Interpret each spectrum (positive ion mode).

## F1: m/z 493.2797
Strong (above 10% of base peak): 98.097 [C6H12N+], 112.117, 120.061, 129.141, 155.120, 214.192 [C11H24N3O+], 229.204 [C11H25N4O+], 251.070, 265.086 [C17H13O3+], 322.144 [C20H20NO3+ loss of C8H17N3O], 419.198 [C25H27N2O4+ loss of C3H10N2], 493.283 [C28H37N4O4+ (precursor)]
Weak (below 10%): 119.052, 172.145 [C8H18N3O+], 196.181 [C11H22N3+], 204.098 [C7H14N3O4+], 212.176 [C11H22N3O+], 247.071 [C12H11N2O4+], 252.063, 253.088 [C16H13O3+], 266.091, 268.095, 280.095, 348.147, 380.322, 451.250, 464.271, 476.252
Assignment: Tentatively O=C1CC2NCCCNCCCCN(CCCN1)C(=O)C1c3c(cccc32)OC1c1ccc(O)cc1 or a related isomer (C28H36N4O4, [M+H]+). RT 2.8 min.
Structure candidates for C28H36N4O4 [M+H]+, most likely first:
O=C1C2c3cc(ccc3OC2c2ccc(O)cc2)C2CC(O)=NCCCN1CCCCNCCCN2: 27%
O=C1CC2NCCCNCCCCN(CCCN1)C(=O)C=Cc1ccc(O)c(c1)Oc1ccc2cc1: 15%
O=C1CC2NCCCNCCCCN(CCCN1)C(=O)C1c3c(cccc32)OC1c1ccc(O)cc1: 14%
something else: 44%

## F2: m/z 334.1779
Strong (above 10% of base peak): 120.058 [C5H11ClN+], 122.055, 123.118 [C9H15+], 146.074 [C7H13ClN+ loss of C9H16O4]
Weak (below 10%): 115.040 [C5H7O3+], 121.061, 133.043, 156.088, 162.050, 165.001, 202.136 [C11H21ClN+ loss of C5H8O4], 203.112, 206.099, 253.027, 258.025, 274.056, 334.178 [C16H29ClNO4+ (precursor)]
Assignment: Ion C16H29ClNO4+, likely [M+H]+ of C16H28ClNO4; structure open. A better scan would help confirm this. RT 2.9 min.
Structure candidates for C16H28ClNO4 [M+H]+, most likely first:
CC1(C)CC(OC(=O)CCCC(=O)O)CC(C)(C)N1CCCl (in silico): 10%
something else: 90%

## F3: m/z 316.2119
Strong (above 10% of base peak): 102.092 [C5H12NO+], 115.042 [C8H5N+•], 123.117 [C9H15+ loss of C7H15NO5], 128.111, 316.211 [C16H30NO5+ (precursor)]
Weak (below 10%): 103.100, 110.977, 128.094, 146.061 [C9H8NO+ loss of C7H22O4], 171.083, 184.147, 184.178, 186.928, 210.947, 273.886
Assignment: Ion C16H30NO5+, likely [M+H]+ of C16H29NO5; structure open. RT 2.2 min.
Structure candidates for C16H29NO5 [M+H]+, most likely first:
COC(=O)CCC(=O)OCCN1C(C)(C)CC(O)CC1(C)C: 11%
CC1(C)CC(OC(=O)CCCC(=O)O)CC(C)(C)N1CCO (in silico): 3%
COC(=O)CCC(=O)OC1CC(C)(C)N(CCO)C(C)(C)C1 (in silico): 3%
something else: 83%

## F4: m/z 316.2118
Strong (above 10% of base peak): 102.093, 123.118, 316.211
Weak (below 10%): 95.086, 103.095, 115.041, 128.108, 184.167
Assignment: Ion formula C16H30NO5+; adduct and structure open. A better scan would help confirm this. Much of the strong signal is not assigned to this ion. RT 2.3 min.

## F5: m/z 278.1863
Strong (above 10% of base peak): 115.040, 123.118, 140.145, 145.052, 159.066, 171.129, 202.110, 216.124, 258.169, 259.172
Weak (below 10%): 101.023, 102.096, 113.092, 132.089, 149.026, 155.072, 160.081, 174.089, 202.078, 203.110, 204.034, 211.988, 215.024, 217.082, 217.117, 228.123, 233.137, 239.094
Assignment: Fragments with one fitting formula: 140.145 C9H18N+, 123.118 C9H15+. No confident formula. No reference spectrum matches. RT 3.0 min.

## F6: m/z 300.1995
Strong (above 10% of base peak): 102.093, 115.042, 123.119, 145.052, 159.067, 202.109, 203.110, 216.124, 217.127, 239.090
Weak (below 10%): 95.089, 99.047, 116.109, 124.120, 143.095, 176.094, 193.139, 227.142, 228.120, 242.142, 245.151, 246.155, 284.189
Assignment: Likely magnesium adduct ion: MgC12H31NO4Na+. RT 2.9 min.

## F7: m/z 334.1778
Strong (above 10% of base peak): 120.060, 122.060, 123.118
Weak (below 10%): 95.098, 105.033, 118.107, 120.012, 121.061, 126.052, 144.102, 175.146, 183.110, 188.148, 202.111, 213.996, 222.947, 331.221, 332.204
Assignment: Ion formula probably C16H29ClNO4+. A better scan would help confirm this. Much of the strong signal is not assigned to this ion. RT 2.9 min.

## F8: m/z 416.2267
Strong (above 10% of base peak): 123.118 [C9H15+], 145.052 [C9H7NO+•], 159.066 [C7H11O4+], 201.123, 202.108 [C9H16NO4+], 216.123 [C10H18NO4+], 228.125 [C11H18NO4+ loss of C9H16O4], 416.228 [C20H34NO8+ (precursor)]
Weak (below 10%): 99.042, 102.089, 161.085, 162.072, 176.085, 203.116, 215.144 [C15H19O+], 222.082, 233.072, 242.146, 257.032, 275.152 [C13H23O6+ loss of C7H11NO2], 332.356, 339.219 [C19H31O5+ loss of CH3NO3], 405.186
Assignment: Ion formula probably C20H34NO8+. RT 2.6 min.

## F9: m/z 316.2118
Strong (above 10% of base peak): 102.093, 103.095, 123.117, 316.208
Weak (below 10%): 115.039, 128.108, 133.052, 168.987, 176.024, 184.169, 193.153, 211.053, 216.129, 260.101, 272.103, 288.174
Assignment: Ion formula C16H30NO5+; adduct and structure open. A better scan would help confirm this. Much of the strong signal is not assigned to this ion. RT 2.2 min.

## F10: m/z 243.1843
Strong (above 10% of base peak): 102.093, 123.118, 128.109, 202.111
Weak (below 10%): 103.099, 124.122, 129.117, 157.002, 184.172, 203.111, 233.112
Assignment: Fragments with one fitting formula: 123.118 C9H15+, 102.093 C5H12NO+. No confident formula. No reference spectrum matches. RT 2.4 min.

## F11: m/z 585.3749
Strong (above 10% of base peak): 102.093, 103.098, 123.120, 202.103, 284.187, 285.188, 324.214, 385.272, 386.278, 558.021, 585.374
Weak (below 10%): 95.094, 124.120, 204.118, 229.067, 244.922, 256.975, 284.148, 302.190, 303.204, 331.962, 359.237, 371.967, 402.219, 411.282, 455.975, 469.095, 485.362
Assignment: Ion formula probably C30H53N2O9+. A better scan would help confirm this. RT 2.6 min.

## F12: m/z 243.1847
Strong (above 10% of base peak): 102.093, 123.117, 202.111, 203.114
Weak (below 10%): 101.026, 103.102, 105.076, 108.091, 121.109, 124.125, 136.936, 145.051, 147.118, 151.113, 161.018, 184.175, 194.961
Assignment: Fragments with one fitting formula: 147.118 C11H15+, 123.117 C9H15+. No confident formula. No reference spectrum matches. RT 2.1 min.

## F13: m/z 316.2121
Strong (above 10% of base peak): 102.092 [C5H12NO+], 123.117 [C9H15+ loss of C7H15NO5], 128.107 [C7H14NO+ loss of C9H16O4], 316.215 [C16H30NO5+ (precursor)]
Weak (below 10%): 103.093, 108.087, 115.040 [C5H7O3+], 121.104, 133.101, 181.036, 184.170 [C11H22NO+ loss of C5H8O4], 190.966, 212.969, 216.093, 217.080, 267.884
Assignment: Ion C16H30NO5+, likely [M+H]+ of C16H29NO5; structure open. RT 2.2 min.
Structure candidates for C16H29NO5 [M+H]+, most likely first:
COC(=O)CCC(=O)OCCN1C(C)(C)CC(O)CC1(C)C: 11%
CC1(C)CC(OC(=O)CCCC(=O)O)CC(C)(C)N1CCO (in silico): 3%
COC(=O)CCC(=O)OC1CC(C)(C)N(CCO)C(C)(C)C1 (in silico): 3%
something else: 83%

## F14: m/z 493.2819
Strong (above 10% of base peak): 119.052, 155.119 [C8H15N2O+], 229.202 [C11H25N4O+], 251.069 [C14H9N3O2+•], 265.086, 266.085 [C19H10N2+•], 464.250, 493.281 [C28H37N4O4+ (precursor)]
Weak (below 10%): 98.101, 112.112 [C7H14N+], 129.137, 147.048, 156.123, 204.098 [C7H14N3O4+], 212.176 [C11H22N3O+], 214.197, 230.205, 252.075, 253.092, 322.145 [C20H20NO3+ loss of C8H17N3O], 348.153, 351.170 [C21H23N2O3+ loss of C7H14N2O], 393.229, 419.200 [C25H27N2O4+ loss of C3H10N2], 450.240 [C26H32N3O4+ loss of C2H5N], 465.263, 476.257 [C28H34N3O4+ loss of NH3], 477.256
Assignment: Tentatively O=C1C2c3cc(ccc3OC2c2ccc(O)cc2)C2CC(O)=NCCCN1CCCCNCCCN2 or a related isomer (C28H36N4O4, [M+H]+). RT 2.9 min.
Structure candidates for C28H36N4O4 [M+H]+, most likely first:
O=C1C2c3cc(ccc3OC2c2ccc(O)cc2)C2CC(O)=NCCCN1CCCCNCCCN2: 35%
O=C1CC2NCCCNCCCCN(CCCN1)C(=O)C=Cc1ccc(O)c(c1)Oc1ccc2cc1: 12%
O=C1CC2NCCCNCCCCN(CCCN1)C(=O)C1c3c(cccc32)OC1c1ccc(O)cc1: 11%
O=C1CC2NCCCCNCCCN(CCCN1)C(=O)C1c3cc2ccc3OC1c1ccc(O)cc1: 6%
something else: 36%

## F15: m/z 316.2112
Strong (above 10% of base peak): 102.093, 123.118 [C9H15+ loss of C7H15NO5], 159.065 [C7H11O4+ loss of C9H19NO], 216.124 [C10H18NO4+ loss of C6H12O], 316.215 [C16H30NO5+ (precursor)]
Weak (below 10%): 98.059, 99.047, 103.096, 103.975, 115.039 [C5H7O3+], 116.046, 143.003, 144.067, 145.107, 176.096, 217.130, 297.925, 298.314
Assignment: Tentatively COC(=O)CCC(=O)OCCN1C(C)(C)CC(O)CC1(C)C (C16H29NO5, [M+H]+). Likely class: Fatty Acyls. A better scan would help confirm this. RT 1.5 min.
Structure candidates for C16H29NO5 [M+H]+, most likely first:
COC(=O)CCC(=O)OCCN1C(C)(C)CC(O)CC1(C)C: 67%
C=C(CC(=O)OC)OOCCN1C(C)(C)CC(O)CC1(C)C: 3%
something else: 30%

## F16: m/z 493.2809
Strong (above 10% of base peak): 155.120, 171.155, 172.149, 200.175, 214.191 [C11H24N3O+], 229.202 [C11H25N4O+], 230.204, 251.073 [C16H11O3+], 265.087 [C17H13O3+], 266.092, 450.245, 464.257 [C27H34N3O4+ loss of CH3N], 465.261, 476.264, 493.281 [C28H37N4O4+ (precursor)]
Weak (below 10%): 146.037, 169.129, 212.175 [C11H22N3O+], 214.161 [C15H20N+], 252.076, 281.091 [C16H13N2O3+], 322.148, 347.145, 348.144, 348.168, 353.149 [C20H21N2O4+ loss of C8H16N2], 419.202, 420.207
Assignment: Ion C28H37N4O4+, likely [M+H]+ of C28H36N4O4; structure open. A better scan would help confirm this. RT 2.7 min.
Structure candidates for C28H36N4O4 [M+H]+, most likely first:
O=C1C2c3cc(ccc3OC2c2ccc(O)cc2)C2CC(O)=NCCCN1CCCCNCCCN2: 22%
O=C1CC2NCCCNCCCCN(CCCN1)C(=O)C=Cc1ccc(O)c(c1)Oc1ccc2cc1: 12%
O=C1CC2NCCCNCCCCN(CCCN1)C(=O)C1c3c(cccc32)OC1c1ccc(O)cc1: 12%
something else: 54%

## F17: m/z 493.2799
Strong (above 10% of base peak): 100.082, 119.050 [C8H7O+], 120.055 [C6H6N3+], 155.119 [C8H15N2O+], 212.176 [C11H22N3O+], 214.192 [C11H24N3O+], 229.204, 251.072 [C16H11O3+], 252.071, 265.087 [C17H13O3+], 266.091, 348.124 [C21H18NO4+ loss of C7H19N3], 419.197 [C25H27N2O4+ loss of C3H10N2], 464.270, 476.257 [C28H34N3O4+ loss of NH3], 493.281 [C28H37N4O4+ (precursor)]
Weak (below 10%): 112.115, 204.019, 207.067, 230.201, 247.078, 267.096, 280.098 [C17H14NO3+], 290.165 [C19H20N3+], 322.140, 347.142 [C21H19N2O3+ loss of C7H18N2O], 348.163, 450.239 [C26H32N3O4+ loss of C2H5N]
Assignment: Ion C28H37N4O4+, likely [M+H]+ of C28H36N4O4; structure open. RT 2.7 min.
Structure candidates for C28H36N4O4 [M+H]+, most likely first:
O=C1C2c3cc(ccc3OC2c2ccc(O)cc2)C2CC(O)=NCCCN1CCCCNCCCN2: 27%
O=C1CC2NCCCNCCCCN(CCCN1)C(=O)C=Cc1ccc(O)c(c1)Oc1ccc2cc1: 15%
O=C1CC2NCCCNCCCCN(CCCN1)C(=O)C1c3c(cccc32)OC1c1ccc(O)cc1: 14%
something else: 44%

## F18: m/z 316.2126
Strong (above 10% of base peak): 102.092 [C5H12NO+], 115.039 [C5H7O3+], 123.118 [C9H15+ loss of C7H15NO5], 159.065 [C7H11O4+ loss of C9H19NO], 176.096, 216.123 [C10H18NO4+ loss of C6H12O], 217.120, 316.215 [C16H30NO5+ (precursor)]
Weak (below 10%): 95.090, 107.051, 116.042, 116.109, 117.111, 123.090, 128.072 [C6H10NO2+ loss of C10H20O3], 171.132, 172.150, 181.098, 186.140, 187.149 [C14H19+ loss of C2H11NO5], 252.188, 264.931, 289.140, 296.200
Assignment: Tentatively COC(=O)CCC(=O)OCCN1C(C)(C)CC(O)CC1(C)C (C16H29NO5, [M+H]+). A better scan would help confirm this. RT 1.4 min.
Structure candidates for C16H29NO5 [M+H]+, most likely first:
COC(=O)CCC(=O)OCCN1C(C)(C)CC(O)CC1(C)C: 67%
C=C(CC(=O)OC)OOCCN1C(C)(C)CC(O)CC1(C)C: 3%
something else: 30%

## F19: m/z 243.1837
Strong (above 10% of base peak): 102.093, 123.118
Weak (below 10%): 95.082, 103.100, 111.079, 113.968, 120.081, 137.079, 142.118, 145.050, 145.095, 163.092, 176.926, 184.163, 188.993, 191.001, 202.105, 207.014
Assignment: Fragments with one fitting formula: 120.081 C8H10N+, 102.093 C5H12NO+. No confident formula. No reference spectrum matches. RT 2.0 min.

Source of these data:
Organism listed for the study: Trachymyrmex septentrionalis
MS platform: maXis
Extract: dichloromethane:methanol 2:1
Material: corn flour
Method: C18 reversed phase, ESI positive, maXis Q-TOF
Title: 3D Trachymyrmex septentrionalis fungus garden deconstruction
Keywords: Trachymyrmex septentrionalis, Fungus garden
